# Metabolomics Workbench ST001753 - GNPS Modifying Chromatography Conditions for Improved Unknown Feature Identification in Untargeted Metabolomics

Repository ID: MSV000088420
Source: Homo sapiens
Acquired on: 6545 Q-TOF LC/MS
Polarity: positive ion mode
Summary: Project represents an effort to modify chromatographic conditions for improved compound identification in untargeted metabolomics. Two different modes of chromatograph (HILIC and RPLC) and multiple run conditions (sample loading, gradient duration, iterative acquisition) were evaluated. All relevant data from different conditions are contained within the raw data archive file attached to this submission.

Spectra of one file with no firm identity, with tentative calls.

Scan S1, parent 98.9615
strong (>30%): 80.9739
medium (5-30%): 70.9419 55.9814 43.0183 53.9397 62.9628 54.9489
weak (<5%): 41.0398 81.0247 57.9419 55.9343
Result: Likely inorganic or metal-containing ion. Confidence 0.80.

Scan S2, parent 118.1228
strong (>30%): 59.0733 58.0654 [C3H8N+ (loss of C3H8O)] 44.0501 [C2H6N+ (loss of C4H10O)] 72.0812 [C4H10N+ (loss of C2H6O)] 45.0342 [C2H5O+ (loss of C4H11N)] 100.1118 [C6H14N+ (loss of H2O)]
medium (5-30%): 118.1223 [precursor] 74.0966 [C4H12N+ (loss of C2H4O)] 46.0653 [C2H8N+ (loss of C4H8O)]
weak (<5%): 67.9348 72.9371 77.0130
Result: [M+H]+ of C6H15NO, probably N,N-Diethylethanolamine, CCN(CC)CCO. Class: Organonitrogen compounds. Confidence 0.80.
Ranked candidates for C6H15NO [M+H]+: N,N-Diethylethanolamine, CCN(CC)CCO, p=0.80; something else, p=0.20

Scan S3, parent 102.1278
strong (>30%): 58.0658 [C3H8N+ (loss of C3H8)] 102.1277 [precursor] 74.0968 [C4H12N+ (loss of C2H4)]
medium (5-30%): 46.0655 [C2H8N+ (loss of C4H8)] 73.9369 72.0811 [C4H10N+ (loss of C2H6)] 41.0386 [C3H5+ (loss of C3H11N)] 45.0336
weak (<5%): 57.0689 [C4H9+ (loss of C2H7N)] 73.0854 57.0583 46.0292 84.9368
Result: [M+H]+ of C6H15N, probably Triethylamine, CCN(CC)CC. Class: Organonitrogen compounds. Confidence 0.80.
Ranked candidates for C6H15N [M+H]+: Triethylamine, CCN(CC)CC, p=0.80; something else, p=0.20

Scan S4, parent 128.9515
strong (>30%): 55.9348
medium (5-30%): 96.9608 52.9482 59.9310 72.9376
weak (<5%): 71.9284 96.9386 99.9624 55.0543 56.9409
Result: Likely inorganic or metal-containing ion. Confidence 0.80.

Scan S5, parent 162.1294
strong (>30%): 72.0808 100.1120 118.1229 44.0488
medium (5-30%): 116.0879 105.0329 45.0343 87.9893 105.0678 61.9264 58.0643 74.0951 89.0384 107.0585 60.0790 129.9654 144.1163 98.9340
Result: Precursor loses C2H6O to 116.0879. Small ions: 100.1120 C6H14N+, 89.0384 C7H5+, 72.0808 C4H10N+, 58.0643 C3H8N+, 44.0488 C2H6N+. Formula: undetermined. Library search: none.

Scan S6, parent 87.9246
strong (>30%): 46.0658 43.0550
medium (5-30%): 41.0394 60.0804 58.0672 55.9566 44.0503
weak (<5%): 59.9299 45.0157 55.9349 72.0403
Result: Formula: undetermined. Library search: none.

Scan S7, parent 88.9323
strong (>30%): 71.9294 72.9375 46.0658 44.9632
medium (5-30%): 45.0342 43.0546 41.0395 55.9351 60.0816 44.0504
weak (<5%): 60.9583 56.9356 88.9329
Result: Likely iron adduct ion: FeHO2+. Confidence 0.97.

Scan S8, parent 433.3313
strong (>30%): 71.0857 [C5H11+] 85.1011 [C6H13+] 57.0701 [C4H9+] 149.0229 [C8H5O3+]
medium (5-30%): 43.0547 [C3H7+] 150.0264
weak (<5%): 72.0885 119.0854 99.1166 167.0332
Result: C27H45O4+; most likely C27H44O4 as [M+H]+. No structure assigned. Class: Benzene and substituted derivatives. Confidence 0.91.
Ranked candidates for C27H44O4 [M+H]+: CC(C)CCCCCCCOC(=O)c1ccccc1C(=O)OCCCCCCC(C)C, p=0.14; 2-O-decyl 1-O-nonyl benzene-1,2-dicarboxylate, CCCCCCCCCCOC(=O)c1ccccc1C(=O)OCCCCCCCCC, p=0.09; something else, p=0.77

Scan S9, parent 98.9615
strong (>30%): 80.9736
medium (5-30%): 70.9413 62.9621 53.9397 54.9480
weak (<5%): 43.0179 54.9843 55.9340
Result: Likely inorganic or metal-containing ion. Confidence 0.80.

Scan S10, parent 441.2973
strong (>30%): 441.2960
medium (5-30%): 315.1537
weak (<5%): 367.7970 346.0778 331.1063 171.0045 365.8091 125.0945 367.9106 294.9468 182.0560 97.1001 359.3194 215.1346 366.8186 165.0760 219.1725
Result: C26H42NaO4+; most likely C26H42O4 as [M+Na]+. No structure assigned.

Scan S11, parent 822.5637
strong (>30%): 804.5516 [C46H79NO8P+ (loss of H2O)] 184.0730 [C5H15NO4P+]
medium (5-30%): 822.5586 [precursor] 805.5540
weak (<5%): 639.4871 763.4780 104.1083
Result: Probably PC 38:6;O, C46H80NO9P, as [M+H]+. Confidence 0.81.

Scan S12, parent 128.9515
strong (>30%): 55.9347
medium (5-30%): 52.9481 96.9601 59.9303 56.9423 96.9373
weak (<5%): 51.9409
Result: Likely inorganic or metal-containing ion. Confidence 0.80.

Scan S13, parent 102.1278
strong (>30%): 58.0655 [C3H8N+ (loss of C3H8)] 74.0967 [C4H12N+ (loss of C2H4)] 102.1274 [precursor]
medium (5-30%): 46.0651 [C2H8N+ (loss of C4H8)] 44.0499 [C2H6N+ (loss of C4H10)] 57.0691 [C4H9+ (loss of C2H7N)] 71.9516 55.9576 41.0387 [C3H5+ (loss of C3H11N)] 73.9355 46.0287
weak (<5%): 57.0571 56.0569 55.9338 57.9341 56.9329
Result: [M+H]+ of C6H15N, probably Triethylamine, CCN(CC)CC. Class: Organonitrogen compounds. Confidence 0.79.
Ranked candidates for C6H15N [M+H]+: Triethylamine, CCN(CC)CC, p=0.79; something else, p=0.21

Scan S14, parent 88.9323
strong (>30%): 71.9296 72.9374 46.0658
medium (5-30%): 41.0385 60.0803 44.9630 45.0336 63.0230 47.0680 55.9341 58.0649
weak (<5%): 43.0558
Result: Likely iron adduct ion: FeHO2+. Confidence 0.97.

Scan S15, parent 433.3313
strong (>30%): 71.0856 [C5H11+] 85.1009 [C6H13+] 57.0704 [C4H9+] 149.0227 [C8H5O3+] 43.0547 [C3H7+]
medium (5-30%): 99.1158 [C7H15+] 108.0441 119.0848 [C9H11+]
weak (<5%): 72.0883 58.0741 228.1590 132.0895 46.0657 298.0482 237.0792 190.0929 300.2125
Result: C27H45O4+; most likely C27H44O4 as [M+H]+. No structure assigned. Class: Benzene and substituted derivatives. Confidence 0.89.
Ranked candidates for C27H44O4 [M+H]+: CC(C)CCCCCCCOC(=O)c1ccccc1C(=O)OCCCCCCC(C)C, p=0.14; 2-O-decyl 1-O-nonyl benzene-1,2-dicarboxylate, CCCCCCCCCCOC(=O)c1ccccc1C(=O)OCCCCCCCCC, p=0.09; something else, p=0.77

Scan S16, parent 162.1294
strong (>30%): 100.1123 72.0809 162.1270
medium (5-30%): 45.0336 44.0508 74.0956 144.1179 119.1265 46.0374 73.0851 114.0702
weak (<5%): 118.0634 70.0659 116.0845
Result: Precursor loses H2O to 144.1179. Small ions: 100.1123 C6H14N+, 74.0956 C4H12N+, 72.0809 C4H10N+. Formula: undetermined. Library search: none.

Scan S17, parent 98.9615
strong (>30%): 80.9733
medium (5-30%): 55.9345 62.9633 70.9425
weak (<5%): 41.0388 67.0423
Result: Likely inorganic or metal-containing ion. Confidence 0.80.

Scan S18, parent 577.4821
strong (>30%): 559.4703 [C36H63O4+ (loss of H2O)] 405.3711 [C27H49O2+]
medium (5-30%): 59.0485 [C3H7O+] 577.4747 [precursor] 279.2320 [C18H31O2+] 265.2158 [C17H29O2+] 191.1407 449.3599 [C28H49O4+] 541.4653 69.0686 171.1012 [C9H15O3+] 93.0694 [C7H9+] 447.3415 95.0858 [C7H11+] 355.0696 518.4810 448.9865 313.2407
Result: C36H65O5+; most likely C36H64O5 as [M+H]+. No structure assigned. Confidence 0.82.
Ranked candidates for C36H64O5 [M+H]+: CCCCCCCCOC1=C(C)C(C)C(O)C=C1CCC(C)CCC=C(C)CCCC(C)(O)CCCC(C)C(=O)O, p=0.15; something else, p=0.85

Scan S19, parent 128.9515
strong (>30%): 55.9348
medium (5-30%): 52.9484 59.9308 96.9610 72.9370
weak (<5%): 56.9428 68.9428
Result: Likely inorganic or metal-containing ion. Confidence 0.80.

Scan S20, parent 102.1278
strong (>30%): 58.0654 [C3H8N+ (loss of C3H8)] 102.1273 [precursor] 74.0963 [C4H12N+ (loss of C2H4)] 46.0647 [C2H8N+ (loss of C4H8)]
medium (5-30%): 72.0802 [C4H10N+ (loss of C2H6)] 44.0496 [C2H6N+ (loss of C4H10)] 41.0384 [C3H5+ (loss of C3H11N)] 57.0697 [C4H9+ (loss of C2H7N)] 56.9349 73.9369
weak (<5%): 56.0510 87.0668 83.9298 43.0543 72.0445 46.0287 71.9299
Result: [M+H]+ of C6H15N, probably Triethylamine, CCN(CC)CC. Class: Organonitrogen compounds. Confidence 0.80.
Ranked candidates for C6H15N [M+H]+: Triethylamine, CCN(CC)CC, p=0.80; something else, p=0.20

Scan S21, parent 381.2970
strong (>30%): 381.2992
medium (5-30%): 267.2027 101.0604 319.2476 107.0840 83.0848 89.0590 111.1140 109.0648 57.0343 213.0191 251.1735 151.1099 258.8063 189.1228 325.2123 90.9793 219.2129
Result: Small ions: 109.0648 C7H9O+, 101.0604 C5H9O2+, 89.0590 C4H9O2+, 83.0848 C6H11+, 57.0343 C3H5O+. Possible markers: 89.0590 (polyethylene glycol unit). Formula: undetermined. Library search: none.

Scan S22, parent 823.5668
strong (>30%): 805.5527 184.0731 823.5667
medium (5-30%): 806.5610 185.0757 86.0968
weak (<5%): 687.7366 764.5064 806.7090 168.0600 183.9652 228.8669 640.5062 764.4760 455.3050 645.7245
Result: Precursor loses H2O to 805.5527. Small ions: 86.0968 C5H12N+. Formula: undetermined. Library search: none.

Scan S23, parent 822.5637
strong (>30%): 804.5519 [C46H79NO8P+ (loss of H2O)] 184.0732 [C5H15NO4P+] 822.5618 [precursor]
medium (5-30%): 805.5558
weak (<5%): 104.1072 [C5H14NO+] 763.4860 86.0956 639.4887 185.0768 226.9514
Result: Probably PC 38:6;O, C46H80NO9P, as [M+H]+. Confidence 0.80.

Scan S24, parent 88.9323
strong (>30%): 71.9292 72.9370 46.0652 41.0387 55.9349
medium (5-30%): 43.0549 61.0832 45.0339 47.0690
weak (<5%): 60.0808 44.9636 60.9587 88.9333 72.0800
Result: Likely iron adduct ion: FeHO2+. Confidence 0.97.

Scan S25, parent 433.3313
strong (>30%): 71.0859 [C5H11+] 149.0233 [C8H5O3+] 85.1016 [C6H13+] 57.0703 [C4H9+]
medium (5-30%): 43.0545 [C3H7+] 163.0735 237.0840
weak (<5%): 72.0902 69.0700 [C5H9+] 99.1167 151.0723 324.8532 289.2912 107.0873 46.0655 296.9533 121.0992 44.0206
Result: C27H45O4+; most likely C27H44O4 as [M+H]+. No structure assigned. Class: Benzene and substituted derivatives. Confidence 0.88.
Ranked candidates for C27H44O4 [M+H]+: CC(C)CCCCCCCOC(=O)c1ccccc1C(=O)OCCCCCCC(C)C, p=0.14; 2-O-decyl 1-O-nonyl benzene-1,2-dicarboxylate, CCCCCCCCCCOC(=O)c1ccccc1C(=O)OCCCCCCCCC, p=0.09; something else, p=0.77
